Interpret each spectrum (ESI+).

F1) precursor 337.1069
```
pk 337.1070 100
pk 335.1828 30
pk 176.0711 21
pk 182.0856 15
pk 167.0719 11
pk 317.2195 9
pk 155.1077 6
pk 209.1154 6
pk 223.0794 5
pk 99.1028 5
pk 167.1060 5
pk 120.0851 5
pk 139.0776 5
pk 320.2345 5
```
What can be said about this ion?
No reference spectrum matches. No confident formula. tR 3.9 min.

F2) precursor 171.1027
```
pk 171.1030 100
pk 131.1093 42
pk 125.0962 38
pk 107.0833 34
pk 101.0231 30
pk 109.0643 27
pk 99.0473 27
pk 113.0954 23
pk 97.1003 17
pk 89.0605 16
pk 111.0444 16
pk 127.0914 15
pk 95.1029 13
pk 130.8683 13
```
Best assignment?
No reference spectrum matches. No confident formula. Losses from the precursor: CH2O2 to 125.0962. Small ions: 125.0962 C8H13O+, 111.0444 C6H7O2+, 101.0231 C4H5O3+, 97.1003 C7H13+. tR 4.1 min.

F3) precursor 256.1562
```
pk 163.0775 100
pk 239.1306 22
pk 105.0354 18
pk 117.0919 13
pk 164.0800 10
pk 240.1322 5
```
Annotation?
Composition C13H22NO4+; not identified further. This scan alone may not settle the call. Some main peaks are unassigned, so the spectrum may be mixed. tR 4.1 min.

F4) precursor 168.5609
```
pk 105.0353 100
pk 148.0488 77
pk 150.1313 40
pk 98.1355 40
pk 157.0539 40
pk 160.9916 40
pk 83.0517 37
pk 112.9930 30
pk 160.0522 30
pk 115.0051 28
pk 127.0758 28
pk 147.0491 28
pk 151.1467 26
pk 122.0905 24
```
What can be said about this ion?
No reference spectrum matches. No confident formula. tR 4.1 min.

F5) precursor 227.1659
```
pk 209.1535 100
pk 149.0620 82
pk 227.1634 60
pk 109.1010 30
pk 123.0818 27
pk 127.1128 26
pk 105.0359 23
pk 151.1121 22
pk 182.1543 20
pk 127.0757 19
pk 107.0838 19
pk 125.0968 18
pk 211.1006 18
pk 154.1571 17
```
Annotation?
Best ion formula, uncertain: C13H23O3+. This scan alone may not settle the call. tR 4.2 min.

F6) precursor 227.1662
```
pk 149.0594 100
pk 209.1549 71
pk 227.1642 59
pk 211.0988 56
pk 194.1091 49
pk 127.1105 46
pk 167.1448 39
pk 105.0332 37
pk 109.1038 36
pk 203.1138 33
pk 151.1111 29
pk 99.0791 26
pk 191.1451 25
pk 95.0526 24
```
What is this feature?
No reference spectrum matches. No confident formula. Losses from the precursor: H2O to 209.1549, 2 H2O to 191.1451, C2H4O2 to 167.1448. tR 4.2 min.

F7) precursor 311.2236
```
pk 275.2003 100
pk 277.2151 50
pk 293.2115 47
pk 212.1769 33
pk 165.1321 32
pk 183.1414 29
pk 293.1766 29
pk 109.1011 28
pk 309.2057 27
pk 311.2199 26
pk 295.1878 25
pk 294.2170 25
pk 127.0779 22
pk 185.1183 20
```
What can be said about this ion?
Best ion formula, uncertain: C18H31O4+. This scan alone may not settle the call. tR 4.4 min.

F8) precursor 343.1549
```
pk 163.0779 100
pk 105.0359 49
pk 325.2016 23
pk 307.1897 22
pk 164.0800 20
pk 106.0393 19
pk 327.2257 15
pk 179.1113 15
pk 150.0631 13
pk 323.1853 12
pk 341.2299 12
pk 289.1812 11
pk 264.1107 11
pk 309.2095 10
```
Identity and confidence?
Best ion formula, uncertain: C20H23O5+. Some main peaks are unassigned, so the spectrum may be mixed. tR 4.5 min.

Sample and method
Organism or sample type: Homo sapiens
MS platform: maXis
Preparation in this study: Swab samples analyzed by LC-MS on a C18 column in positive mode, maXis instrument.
Material: swab, mouth
Method: C18 column, positive mode, maXis
Study: Surferbiome London
Tags: surferbiome, american gut
Repository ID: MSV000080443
